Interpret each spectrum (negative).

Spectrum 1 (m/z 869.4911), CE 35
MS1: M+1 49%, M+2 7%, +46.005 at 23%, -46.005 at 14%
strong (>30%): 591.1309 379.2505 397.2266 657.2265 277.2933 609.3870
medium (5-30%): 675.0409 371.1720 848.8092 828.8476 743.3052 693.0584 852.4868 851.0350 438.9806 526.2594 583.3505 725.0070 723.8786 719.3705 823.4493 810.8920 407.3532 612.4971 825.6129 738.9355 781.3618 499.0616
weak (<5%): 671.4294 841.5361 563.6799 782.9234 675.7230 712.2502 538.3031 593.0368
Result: Tentative composition C45H73O16-. Much of the strong signal is not assigned to this ion. Eluted at 91.2 min.

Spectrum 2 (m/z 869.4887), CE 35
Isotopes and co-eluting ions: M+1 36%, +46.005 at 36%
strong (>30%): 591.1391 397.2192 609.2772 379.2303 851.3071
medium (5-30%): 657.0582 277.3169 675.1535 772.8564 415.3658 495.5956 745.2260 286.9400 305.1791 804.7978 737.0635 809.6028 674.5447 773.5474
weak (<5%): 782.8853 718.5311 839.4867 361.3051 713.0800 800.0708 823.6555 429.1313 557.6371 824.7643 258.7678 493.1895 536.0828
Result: Tentative composition C45H73O16-. A better scan would help confirm this. Much of the strong signal is not assigned to this ion. Eluted at 91.2 min.

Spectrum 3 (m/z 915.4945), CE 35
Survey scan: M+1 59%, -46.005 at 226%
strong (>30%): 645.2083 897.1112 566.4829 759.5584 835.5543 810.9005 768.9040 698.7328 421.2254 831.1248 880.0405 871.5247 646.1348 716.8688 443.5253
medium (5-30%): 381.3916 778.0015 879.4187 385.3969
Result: Tentative composition C46H75O18-. Another ion of the same compound would help confirm this. Much of the strong signal is not assigned to this ion. Eluted at 91.3 min.

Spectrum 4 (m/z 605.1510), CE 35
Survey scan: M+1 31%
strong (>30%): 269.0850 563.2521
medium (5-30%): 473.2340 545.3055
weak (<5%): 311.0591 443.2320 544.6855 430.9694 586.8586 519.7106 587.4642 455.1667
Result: Tentative composition C28H29O15-. A better scan would help confirm this. Much of the strong signal is not assigned to this ion. Eluted at 91.3 min.

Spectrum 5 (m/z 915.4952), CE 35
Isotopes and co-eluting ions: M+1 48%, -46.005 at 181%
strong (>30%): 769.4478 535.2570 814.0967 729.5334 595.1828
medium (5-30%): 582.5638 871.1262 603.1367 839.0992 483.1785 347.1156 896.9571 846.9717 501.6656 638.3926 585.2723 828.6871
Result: Tentative composition C46H75O18-. Eluted at 91.4 min.

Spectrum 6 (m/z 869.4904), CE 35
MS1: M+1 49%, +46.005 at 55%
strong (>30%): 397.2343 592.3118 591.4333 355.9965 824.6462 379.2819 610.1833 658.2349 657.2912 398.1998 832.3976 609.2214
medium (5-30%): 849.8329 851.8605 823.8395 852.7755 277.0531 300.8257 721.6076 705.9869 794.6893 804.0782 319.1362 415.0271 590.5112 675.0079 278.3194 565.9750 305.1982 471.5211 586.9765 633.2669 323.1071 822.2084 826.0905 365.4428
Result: Tentative composition C45H73O16-. A better scan would help confirm this. Much of the strong signal is not assigned to this ion. Eluted at 91.4 min.

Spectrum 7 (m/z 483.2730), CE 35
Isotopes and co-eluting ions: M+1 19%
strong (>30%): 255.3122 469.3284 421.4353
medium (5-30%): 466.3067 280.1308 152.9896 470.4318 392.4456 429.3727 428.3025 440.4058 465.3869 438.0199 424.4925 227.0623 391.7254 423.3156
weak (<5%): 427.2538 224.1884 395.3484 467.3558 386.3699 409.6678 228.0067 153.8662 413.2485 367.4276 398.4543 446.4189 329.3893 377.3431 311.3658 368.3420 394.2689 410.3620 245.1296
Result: Tentative composition C22H44O9P-. A better scan would help confirm this. Much of the strong signal is not assigned to this ion. Eluted at 91.4 min.

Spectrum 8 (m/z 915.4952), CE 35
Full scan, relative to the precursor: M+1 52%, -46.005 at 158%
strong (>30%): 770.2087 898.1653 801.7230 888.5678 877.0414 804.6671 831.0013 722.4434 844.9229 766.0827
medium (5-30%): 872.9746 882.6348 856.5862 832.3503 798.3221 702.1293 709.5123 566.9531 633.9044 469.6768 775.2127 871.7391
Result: Tentative composition C46H75O18-. Another ion of the same compound would help confirm this. Much of the strong signal is not assigned to this ion. Eluted at 91.4 min.

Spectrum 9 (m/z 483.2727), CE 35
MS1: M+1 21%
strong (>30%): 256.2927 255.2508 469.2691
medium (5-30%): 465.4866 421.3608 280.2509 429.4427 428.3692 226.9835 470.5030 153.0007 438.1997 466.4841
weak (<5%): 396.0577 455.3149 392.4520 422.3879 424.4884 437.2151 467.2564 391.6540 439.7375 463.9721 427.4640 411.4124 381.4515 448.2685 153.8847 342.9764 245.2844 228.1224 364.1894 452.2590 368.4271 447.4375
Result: Tentative composition C22H44O9P-. Much of the strong signal is not assigned to this ion. Eluted at 91.4 min.

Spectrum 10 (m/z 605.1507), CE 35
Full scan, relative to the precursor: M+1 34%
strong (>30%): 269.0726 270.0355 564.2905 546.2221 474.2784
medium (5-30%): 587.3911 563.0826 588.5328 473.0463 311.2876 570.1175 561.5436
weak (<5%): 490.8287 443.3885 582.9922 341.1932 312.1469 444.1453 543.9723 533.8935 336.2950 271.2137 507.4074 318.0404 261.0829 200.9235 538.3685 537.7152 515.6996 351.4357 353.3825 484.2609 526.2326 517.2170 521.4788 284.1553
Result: Ion formula C28H29O15-; adduct and structure open. A better scan would help confirm this. Much of the strong signal is not assigned to this ion. Eluted at 91.4 min.

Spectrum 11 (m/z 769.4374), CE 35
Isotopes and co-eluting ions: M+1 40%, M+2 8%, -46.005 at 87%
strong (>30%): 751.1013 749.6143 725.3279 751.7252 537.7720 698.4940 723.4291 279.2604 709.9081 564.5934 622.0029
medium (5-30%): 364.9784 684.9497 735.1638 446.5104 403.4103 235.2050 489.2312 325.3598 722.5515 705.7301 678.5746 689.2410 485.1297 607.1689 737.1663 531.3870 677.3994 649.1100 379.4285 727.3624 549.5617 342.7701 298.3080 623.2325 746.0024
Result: Tentative composition C40H65O14-. Much of the strong signal is not assigned to this ion. Eluted at 91.5 min.

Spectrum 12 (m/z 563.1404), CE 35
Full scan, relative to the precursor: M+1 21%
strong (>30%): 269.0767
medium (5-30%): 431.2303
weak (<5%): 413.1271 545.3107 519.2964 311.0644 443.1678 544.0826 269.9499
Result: Tentative composition C26H27O14-. A better scan would help confirm this. Much of the strong signal is not assigned to this ion. Eluted at 91.6 min.

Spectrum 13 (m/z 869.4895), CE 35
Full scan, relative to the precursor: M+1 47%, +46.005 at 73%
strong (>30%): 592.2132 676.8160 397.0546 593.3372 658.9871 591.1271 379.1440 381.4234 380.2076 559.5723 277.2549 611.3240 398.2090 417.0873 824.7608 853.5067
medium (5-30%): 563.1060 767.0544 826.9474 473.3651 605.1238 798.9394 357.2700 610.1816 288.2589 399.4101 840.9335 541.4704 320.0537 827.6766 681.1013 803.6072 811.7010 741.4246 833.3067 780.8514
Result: Tentative composition C45H73O16-. Much of the strong signal is not assigned to this ion. Eluted at 91.6 min.

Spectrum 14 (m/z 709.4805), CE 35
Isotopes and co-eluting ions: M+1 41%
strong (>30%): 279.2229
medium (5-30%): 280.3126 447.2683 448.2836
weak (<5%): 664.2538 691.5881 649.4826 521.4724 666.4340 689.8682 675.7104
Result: Tentative composition C40H70O8P-. A better scan would help confirm this. Eluted at 91.7 min.

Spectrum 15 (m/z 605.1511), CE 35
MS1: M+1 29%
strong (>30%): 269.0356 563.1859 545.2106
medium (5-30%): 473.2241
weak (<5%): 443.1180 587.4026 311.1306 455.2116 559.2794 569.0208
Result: Tentative composition C28H29O15-. A better scan would help confirm this. Much of the strong signal is not assigned to this ion. Eluted at 91.9 min.

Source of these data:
Listed for the study as a whole: Petroselinum crispum, blank sample
MS platform: LTQ-FT (Thermo Fisher Scientific)
Run details: tissue: shoot; treatment: greenhouse grown; cultivar: Paramount; organism: Petroselinum crispum
Study: LC-MS analysis of parsley
Accession: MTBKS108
